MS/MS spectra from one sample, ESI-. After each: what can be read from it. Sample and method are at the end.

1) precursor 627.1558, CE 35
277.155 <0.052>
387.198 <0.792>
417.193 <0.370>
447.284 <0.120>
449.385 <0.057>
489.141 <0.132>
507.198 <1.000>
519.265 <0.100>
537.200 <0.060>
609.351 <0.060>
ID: Best ion formula, uncertain: C27H31O17-. This scan alone may not settle the call. Retention 31.5 min.
Fragment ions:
  417.193 = C23H29O7-
  489.141 = C24H25O11-

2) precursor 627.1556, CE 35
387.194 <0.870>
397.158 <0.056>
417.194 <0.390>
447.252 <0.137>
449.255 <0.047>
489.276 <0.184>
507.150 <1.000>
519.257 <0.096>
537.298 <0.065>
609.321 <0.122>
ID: Best ion formula, uncertain: C27H31O17-. This scan alone may not settle the call. Retention 31.5 min.

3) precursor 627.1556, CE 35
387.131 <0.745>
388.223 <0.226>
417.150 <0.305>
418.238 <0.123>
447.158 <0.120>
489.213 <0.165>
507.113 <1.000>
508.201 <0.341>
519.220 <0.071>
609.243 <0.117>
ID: Best ion formula, uncertain: C27H31O17-. This scan alone may not settle the call. Retention 31.6 min.
Fragment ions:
  387.131 = C17H23O10-
  507.113 = C23H23O13-

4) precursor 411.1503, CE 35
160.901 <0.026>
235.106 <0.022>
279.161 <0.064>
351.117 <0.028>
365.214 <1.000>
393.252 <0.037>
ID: The ion is C16H27O12-. This scan alone may not settle the call. Some main peaks are unassigned, so the spectrum may be mixed. Retention 31.6 min.

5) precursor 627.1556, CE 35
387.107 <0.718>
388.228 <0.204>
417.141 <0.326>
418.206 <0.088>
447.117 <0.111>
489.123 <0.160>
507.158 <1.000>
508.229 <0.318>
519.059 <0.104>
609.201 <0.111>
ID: Best ion formula, uncertain: C27H31O17-. Some main peaks are unassigned, so the spectrum may be mixed. Retention 31.6 min.

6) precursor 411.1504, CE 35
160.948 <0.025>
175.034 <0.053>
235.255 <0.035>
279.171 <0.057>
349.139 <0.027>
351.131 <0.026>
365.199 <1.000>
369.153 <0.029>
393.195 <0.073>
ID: Best ion formula, uncertain: C16H27O12-. This scan alone may not settle the call. Some main peaks are unassigned, so the spectrum may be mixed. Retention 31.7 min.

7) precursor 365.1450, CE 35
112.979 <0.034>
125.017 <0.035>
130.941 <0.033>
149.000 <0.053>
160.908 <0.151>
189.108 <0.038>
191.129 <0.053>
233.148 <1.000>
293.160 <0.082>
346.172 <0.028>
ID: Best ion formula, uncertain: C15H25O10-. Another ion of the same compound would help confirm this. Some main peaks are unassigned, so the spectrum may be mixed. Retention 31.8 min.

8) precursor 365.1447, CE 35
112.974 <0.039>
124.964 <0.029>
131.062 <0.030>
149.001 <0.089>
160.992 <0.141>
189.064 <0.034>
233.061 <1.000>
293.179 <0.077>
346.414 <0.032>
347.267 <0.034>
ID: Best ion formula, uncertain: C15H25O10-. Another ion of the same compound would help confirm this. Some main peaks are unassigned, so the spectrum may be mixed. Retention 31.8 min.

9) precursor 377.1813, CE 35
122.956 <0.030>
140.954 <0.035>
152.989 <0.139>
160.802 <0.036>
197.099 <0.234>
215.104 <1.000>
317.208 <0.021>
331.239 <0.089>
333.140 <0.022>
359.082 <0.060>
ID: The ion is C17H29O9-. Another ion of the same compound would help confirm this. Some main peaks are unassigned, so the spectrum may be mixed. Retention 31.8 min.

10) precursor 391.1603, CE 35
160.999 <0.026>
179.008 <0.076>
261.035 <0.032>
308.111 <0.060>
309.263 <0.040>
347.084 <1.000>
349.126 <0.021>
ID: Best ion formula, uncertain: C17H27O10-. This scan alone may not settle the call. Some main peaks are unassigned, so the spectrum may be mixed. Retention 31.9 min.

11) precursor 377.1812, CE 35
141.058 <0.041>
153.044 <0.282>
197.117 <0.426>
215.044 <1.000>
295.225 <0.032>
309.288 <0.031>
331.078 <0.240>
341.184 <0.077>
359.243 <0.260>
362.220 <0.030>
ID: The ion is C17H29O9-. Another ion of the same compound would help confirm this. Some main peaks are unassigned, so the spectrum may be mixed. Retention 31.9 min.

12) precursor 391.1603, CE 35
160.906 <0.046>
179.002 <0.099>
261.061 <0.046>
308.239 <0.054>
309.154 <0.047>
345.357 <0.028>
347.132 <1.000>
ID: Best ion formula, uncertain: C17H27O10-. This scan alone may not settle the call. Retention 31.9 min.

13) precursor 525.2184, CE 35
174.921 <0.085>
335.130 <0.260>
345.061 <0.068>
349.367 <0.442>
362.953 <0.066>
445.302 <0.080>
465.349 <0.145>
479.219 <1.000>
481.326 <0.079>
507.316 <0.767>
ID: Best ion formula, uncertain: C22H37O14-. Some main peaks are unassigned, so the spectrum may be mixed. Retention 31.9 min.

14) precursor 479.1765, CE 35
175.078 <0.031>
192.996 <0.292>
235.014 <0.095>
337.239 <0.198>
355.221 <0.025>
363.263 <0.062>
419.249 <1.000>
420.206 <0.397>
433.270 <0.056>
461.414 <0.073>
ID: Best ion formula, uncertain: C18H32NaO13-. Another ion of the same compound would help confirm this. Some main peaks are unassigned, so the spectrum may be mixed. Retention 31.9 min.

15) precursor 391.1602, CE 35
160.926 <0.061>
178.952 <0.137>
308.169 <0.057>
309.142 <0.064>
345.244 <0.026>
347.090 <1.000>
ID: Best ion formula, uncertain: C17H27O10-. This scan alone may not settle the call. Some main peaks are unassigned, so the spectrum may be mixed. Retention 31.9 min.

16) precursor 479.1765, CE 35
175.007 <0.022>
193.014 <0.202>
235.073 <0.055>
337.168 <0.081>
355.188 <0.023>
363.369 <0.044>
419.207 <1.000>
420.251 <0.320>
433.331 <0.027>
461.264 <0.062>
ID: Best ion formula, uncertain: C18H32NaO13-. Another ion of the same compound would help confirm this. Some main peaks are unassigned, so the spectrum may be mixed. Retention 31.9 min.

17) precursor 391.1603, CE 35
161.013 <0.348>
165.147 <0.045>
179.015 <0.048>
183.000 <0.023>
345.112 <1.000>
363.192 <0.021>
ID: Best ion formula, uncertain: C17H27O10-. This scan alone may not settle the call. Some main peaks are unassigned, so the spectrum may be mixed. Retention 32.0 min.

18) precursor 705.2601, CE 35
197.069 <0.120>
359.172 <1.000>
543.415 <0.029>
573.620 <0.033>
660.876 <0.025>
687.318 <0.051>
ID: Tentative formulas, best first: C42H39F2N2O4S- (score 0.15, explains 52%). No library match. Retention 32.0 min.

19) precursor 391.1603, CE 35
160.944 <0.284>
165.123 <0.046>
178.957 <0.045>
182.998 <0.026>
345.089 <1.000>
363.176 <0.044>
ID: Best ion formula, uncertain: C17H27O10-. This scan alone may not settle the call. Some main peaks are unassigned, so the spectrum may be mixed. Retention 32.1 min.

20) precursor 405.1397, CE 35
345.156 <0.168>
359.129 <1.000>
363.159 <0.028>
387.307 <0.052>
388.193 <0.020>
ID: Best ion formula, uncertain: C17H25O11-. The spectrum may be mixed. Retention 32.3 min.

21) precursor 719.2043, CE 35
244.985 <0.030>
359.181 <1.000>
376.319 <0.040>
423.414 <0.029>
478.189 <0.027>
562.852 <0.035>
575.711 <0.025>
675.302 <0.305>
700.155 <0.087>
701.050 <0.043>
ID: Best ion formula, uncertain: C30H39O20-. Retention 32.4 min.
Fragment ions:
  359.181 = C28H23-

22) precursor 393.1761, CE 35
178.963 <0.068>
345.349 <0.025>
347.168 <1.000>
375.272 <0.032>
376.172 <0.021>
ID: Best ion formula, uncertain: C17H29O10-. This scan alone may not settle the call. Retention 32.5 min.

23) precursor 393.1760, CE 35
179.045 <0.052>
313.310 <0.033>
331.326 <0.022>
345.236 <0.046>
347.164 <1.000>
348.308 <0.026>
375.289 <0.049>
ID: Best ion formula, uncertain: C17H29O10-. This scan alone may not settle the call. Some main peaks are unassigned, so the spectrum may be mixed. Retention 32.5 min.

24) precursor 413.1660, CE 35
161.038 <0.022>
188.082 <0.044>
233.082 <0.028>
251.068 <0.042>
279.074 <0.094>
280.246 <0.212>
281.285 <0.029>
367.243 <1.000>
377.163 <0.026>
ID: Best ion formula, uncertain: C16H29O12-. Another ion of the same compound would help confirm this. Some main peaks are unassigned, so the spectrum may be mixed. Retention 32.5 min.

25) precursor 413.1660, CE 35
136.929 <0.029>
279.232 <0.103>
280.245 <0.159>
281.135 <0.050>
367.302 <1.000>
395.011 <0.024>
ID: Best ion formula, uncertain: C16H29O12-. Another ion of the same compound would help confirm this. Some main peaks are unassigned, so the spectrum may be mixed. Retention 32.6 min.

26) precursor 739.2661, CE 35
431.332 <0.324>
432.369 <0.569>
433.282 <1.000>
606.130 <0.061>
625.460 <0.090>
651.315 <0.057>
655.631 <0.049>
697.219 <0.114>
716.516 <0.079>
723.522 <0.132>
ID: Precursor loses C3H6 to 697.219. Tentative formulas, best first: C26H52N4O14PS2- (score 0.29, explains 68%). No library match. Retention 33.0 min.

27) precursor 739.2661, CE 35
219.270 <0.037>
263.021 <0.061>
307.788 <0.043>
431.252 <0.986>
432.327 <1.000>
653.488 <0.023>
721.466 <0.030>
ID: Tentative formulas, best first: C36H43N4O11S- (score 0.09, explains 67%). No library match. Retention 33.0 min.

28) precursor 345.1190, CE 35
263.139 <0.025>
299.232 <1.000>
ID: The ion is C15H21O9-. This scan alone may not settle the call. Some main peaks are unassigned, so the spectrum may be mixed. Retention 33.1 min.

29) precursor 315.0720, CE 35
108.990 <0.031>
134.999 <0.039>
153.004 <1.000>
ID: Best ion formula, uncertain: C13H15O9-. Retention 33.2 min.
Fragment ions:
  153.004 = C3H5O7-

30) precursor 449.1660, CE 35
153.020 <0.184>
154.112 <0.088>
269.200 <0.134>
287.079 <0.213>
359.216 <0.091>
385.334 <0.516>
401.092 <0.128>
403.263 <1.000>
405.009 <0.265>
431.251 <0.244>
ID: Best ion formula, uncertain: C19H29O12-. Some main peaks are unassigned, so the spectrum may be mixed. Retention 33.4 min.

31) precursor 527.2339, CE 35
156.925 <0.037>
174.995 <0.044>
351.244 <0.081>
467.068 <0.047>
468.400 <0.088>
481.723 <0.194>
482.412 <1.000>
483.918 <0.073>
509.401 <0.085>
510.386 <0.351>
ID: Best ion formula, uncertain: C22H39O14-. This scan alone may not settle the call. Some main peaks are unassigned, so the spectrum may be mixed. Retention 33.6 min.

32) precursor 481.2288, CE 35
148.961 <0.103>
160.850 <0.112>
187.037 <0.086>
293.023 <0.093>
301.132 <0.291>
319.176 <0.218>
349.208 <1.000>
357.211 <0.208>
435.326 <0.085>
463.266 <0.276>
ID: Best ion formula, uncertain: C21H37O12-. Another ion of the same compound would help confirm this. The spectrum may be mixed. Retention 33.6 min.

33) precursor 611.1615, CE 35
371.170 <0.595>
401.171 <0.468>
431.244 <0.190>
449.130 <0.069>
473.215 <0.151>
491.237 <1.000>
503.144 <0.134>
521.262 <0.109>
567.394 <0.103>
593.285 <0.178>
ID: Best ion formula, uncertain: C27H31O16-. This scan alone may not settle the call. Some main peaks are unassigned, so the spectrum may be mixed. Retention 33.6 min.

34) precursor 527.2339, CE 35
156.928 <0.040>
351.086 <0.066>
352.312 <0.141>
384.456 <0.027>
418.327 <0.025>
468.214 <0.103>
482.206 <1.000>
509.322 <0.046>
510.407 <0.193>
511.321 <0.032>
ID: Best ion formula, uncertain: C22H39O14-. This scan alone may not settle the call. Some main peaks are unassigned, so the spectrum may be mixed. Retention 33.6 min.

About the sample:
Listed for the study as a whole: Petroselinum crispum, blank sample
Mass spectrometer: LTQ-FT (Thermo Fisher Scientific)
Run details: tissue: shoot; organism: Petroselinum crispum; cultivar: Paramount; treatment: cultivation shelf grown, 34S labeled
Data set: LC-MS analysis of parsley
Accession: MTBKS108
